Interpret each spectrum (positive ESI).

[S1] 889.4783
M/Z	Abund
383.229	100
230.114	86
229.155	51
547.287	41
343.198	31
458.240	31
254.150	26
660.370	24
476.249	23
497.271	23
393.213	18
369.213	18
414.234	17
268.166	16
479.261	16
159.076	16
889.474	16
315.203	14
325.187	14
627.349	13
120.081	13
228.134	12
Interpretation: Ion formula probably C46H63N8O10+. What was isolated is the M+2 isotope of that ion. Confidence 0.60. RT 3.9 min.

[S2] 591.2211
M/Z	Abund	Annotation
307.105	100
263.115	84	C15H16N2NaO+
308.109	10
225.064	8	C11H10N2NaO2+
264.119	6
229.155	3
181.074	3
185.071	2
307.151	2
267.112	2
503.228	2
263.138	2
207.053	2
289.095	1
120.081	1
304.143	1
157.076	1
504.235	1
292.103	1
305.881	1
362.332	1
119.017	1
Interpretation: Likely formula C16H16N2O3 ([2M+Na]+, ion C32H32N4NaO6+). This ion alone may not settle the call. Confidence 0.88. RT 3.9 min.

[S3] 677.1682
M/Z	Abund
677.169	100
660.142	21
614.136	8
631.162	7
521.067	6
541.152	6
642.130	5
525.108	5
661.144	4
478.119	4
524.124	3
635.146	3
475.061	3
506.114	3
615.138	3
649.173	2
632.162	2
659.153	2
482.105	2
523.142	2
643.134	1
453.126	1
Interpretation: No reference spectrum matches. No confident formula. Mass differences fit NH3 to 660.142, H2O + NH3 to 642.130, CH2O2 to 631.162. RT 4.1 min.

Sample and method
Organism or sample type: Streptomyces sp.
Instrument: Q Exactive
Sample: extract: methanol; medium: ISP-2 agar; method: C18 reversed phase, positive mode DDA, Q Exactive; time: 14 days; material: culture extract
Study: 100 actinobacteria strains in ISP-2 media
